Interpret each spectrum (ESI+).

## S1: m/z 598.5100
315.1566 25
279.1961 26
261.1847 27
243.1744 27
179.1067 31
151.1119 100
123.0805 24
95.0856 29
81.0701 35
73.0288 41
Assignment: Low-mass fragments fit 151.1119 C10H15O+, 95.0856 C7H11+, 81.0701 C6H9+, 73.0288 C3H5O2+. No formula scored well. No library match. Observed at 408 s.

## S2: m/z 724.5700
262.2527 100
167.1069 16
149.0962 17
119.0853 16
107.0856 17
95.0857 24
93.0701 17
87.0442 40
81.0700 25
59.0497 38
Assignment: A weak lead: HexCer 36:3;O2, C42H77NO8, [M+H]+. Observed at 408 s.
Peak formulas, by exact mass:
  59.0497: C3H7O+
  81.0700: C6H9+
  87.0442: C4H7O2+
  93.0701: C7H9+
  95.0857: C7H11+
  107.0856: C8H11+
  119.0853: C9H11+
  149.0962: C10H13O+
  167.1069: C10H15O2+
  262.2527: C18H32N+

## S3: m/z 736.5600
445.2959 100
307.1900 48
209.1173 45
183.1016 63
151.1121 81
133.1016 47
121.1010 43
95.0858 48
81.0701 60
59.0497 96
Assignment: Low-mass fragments fit 151.1121 C10H15O+, 95.0858 C7H11+, 81.0701 C6H9+, 59.0497 C3H7O+. Candidate ion formulas, none certain: C43H79NO6P+, score 0.15. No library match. Observed at 409 s.

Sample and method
Sample origin: Homo sapiens
MS platform: Q Exactive
Study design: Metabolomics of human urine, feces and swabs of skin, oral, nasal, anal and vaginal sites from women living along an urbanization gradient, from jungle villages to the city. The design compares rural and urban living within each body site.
Clinical group: healthy
Material: anal region
Method: C18 positive ESI, Q Exactive
Extract: ethanol-water (9:1)
Dataset: Amerindians UrbanizationGradient
